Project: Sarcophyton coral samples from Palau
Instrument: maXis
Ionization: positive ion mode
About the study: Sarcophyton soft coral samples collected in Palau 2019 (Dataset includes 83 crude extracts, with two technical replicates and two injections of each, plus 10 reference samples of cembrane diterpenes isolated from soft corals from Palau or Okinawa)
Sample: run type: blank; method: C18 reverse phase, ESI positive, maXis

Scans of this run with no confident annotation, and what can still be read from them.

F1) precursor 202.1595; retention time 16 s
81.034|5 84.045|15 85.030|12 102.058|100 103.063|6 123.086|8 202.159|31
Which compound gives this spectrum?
No confident match or formula.

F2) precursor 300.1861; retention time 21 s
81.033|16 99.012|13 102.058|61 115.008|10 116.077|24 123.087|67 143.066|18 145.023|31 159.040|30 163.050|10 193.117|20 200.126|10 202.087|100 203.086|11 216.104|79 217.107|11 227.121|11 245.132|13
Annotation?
Small ions: 81.033 C5H5O+.

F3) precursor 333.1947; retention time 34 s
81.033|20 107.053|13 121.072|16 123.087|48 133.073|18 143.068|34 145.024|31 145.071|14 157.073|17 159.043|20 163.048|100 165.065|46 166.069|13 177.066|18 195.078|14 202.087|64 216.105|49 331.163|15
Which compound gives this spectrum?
Small ions: 81.033 C5H5O+.

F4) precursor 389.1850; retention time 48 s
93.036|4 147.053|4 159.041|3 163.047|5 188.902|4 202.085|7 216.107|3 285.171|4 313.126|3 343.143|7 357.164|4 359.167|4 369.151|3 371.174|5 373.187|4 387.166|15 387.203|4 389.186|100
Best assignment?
Losses from the precursor: H2O to 371.174, C2H6O to 343.143.

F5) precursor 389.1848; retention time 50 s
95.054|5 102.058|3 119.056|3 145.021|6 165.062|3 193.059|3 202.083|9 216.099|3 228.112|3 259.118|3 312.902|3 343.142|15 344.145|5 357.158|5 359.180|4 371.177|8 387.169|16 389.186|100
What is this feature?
Losses from the precursor: CH4O to 357.158, C2H6O to 343.142.

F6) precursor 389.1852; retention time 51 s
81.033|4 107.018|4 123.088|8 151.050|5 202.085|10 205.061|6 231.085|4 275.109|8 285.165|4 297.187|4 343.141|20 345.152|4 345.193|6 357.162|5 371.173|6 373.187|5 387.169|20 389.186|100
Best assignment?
Best ion formula, uncertain: C24H25N2O3+. This scan alone may not settle the call.

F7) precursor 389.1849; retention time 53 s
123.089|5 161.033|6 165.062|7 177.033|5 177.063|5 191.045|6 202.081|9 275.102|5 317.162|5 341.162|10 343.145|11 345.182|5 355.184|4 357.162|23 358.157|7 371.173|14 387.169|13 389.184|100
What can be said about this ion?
Best ion formula, uncertain: C24H25N2O3+. This scan alone may not settle the call.

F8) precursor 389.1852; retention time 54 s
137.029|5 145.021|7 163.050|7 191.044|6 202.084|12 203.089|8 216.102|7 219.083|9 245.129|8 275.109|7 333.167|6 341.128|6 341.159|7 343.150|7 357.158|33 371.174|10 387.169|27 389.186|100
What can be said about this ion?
Best ion formula, uncertain: C24H25N2O3+. This scan alone may not settle the call.

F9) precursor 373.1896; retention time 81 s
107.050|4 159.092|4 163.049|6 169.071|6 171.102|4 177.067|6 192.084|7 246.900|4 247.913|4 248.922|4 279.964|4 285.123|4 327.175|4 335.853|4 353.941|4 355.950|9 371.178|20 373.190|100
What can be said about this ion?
Small ions: 171.102 C9H15O3+, 159.092 C10H11N2+.

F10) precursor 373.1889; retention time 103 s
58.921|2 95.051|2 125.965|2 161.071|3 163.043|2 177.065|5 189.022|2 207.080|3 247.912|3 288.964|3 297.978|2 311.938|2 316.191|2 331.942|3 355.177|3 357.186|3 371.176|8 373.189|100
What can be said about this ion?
Losses from the precursor: H2O to 355.177.

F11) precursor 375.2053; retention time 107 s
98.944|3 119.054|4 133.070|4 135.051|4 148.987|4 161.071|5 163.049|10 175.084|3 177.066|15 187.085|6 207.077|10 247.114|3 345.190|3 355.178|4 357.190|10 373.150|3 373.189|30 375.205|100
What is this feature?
Best ion formula, uncertain: C22H28N2NaO2+.

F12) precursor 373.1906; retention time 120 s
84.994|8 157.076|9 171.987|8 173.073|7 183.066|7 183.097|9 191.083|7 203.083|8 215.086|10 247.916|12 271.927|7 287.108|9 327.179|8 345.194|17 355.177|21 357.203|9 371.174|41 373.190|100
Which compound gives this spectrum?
Best ion formula, uncertain: C24H25N2O2+. This scan alone may not settle the call.

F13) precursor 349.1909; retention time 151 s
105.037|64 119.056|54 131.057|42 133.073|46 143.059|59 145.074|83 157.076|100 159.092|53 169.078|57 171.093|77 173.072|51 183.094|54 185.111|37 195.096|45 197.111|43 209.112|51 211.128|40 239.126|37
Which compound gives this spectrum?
Small ions: 159.092 C10H11N2+, 157.076 C10H9N2+.

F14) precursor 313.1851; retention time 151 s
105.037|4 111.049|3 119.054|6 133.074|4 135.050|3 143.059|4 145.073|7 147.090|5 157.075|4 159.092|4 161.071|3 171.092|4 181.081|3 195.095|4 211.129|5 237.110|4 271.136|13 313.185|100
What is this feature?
No confident match or formula.

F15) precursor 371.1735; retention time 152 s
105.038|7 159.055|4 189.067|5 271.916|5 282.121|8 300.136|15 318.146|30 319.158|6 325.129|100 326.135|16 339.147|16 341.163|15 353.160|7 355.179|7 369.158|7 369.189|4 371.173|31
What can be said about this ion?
Losses from the precursor: CH2O to 341.163, CH4O to 339.147.
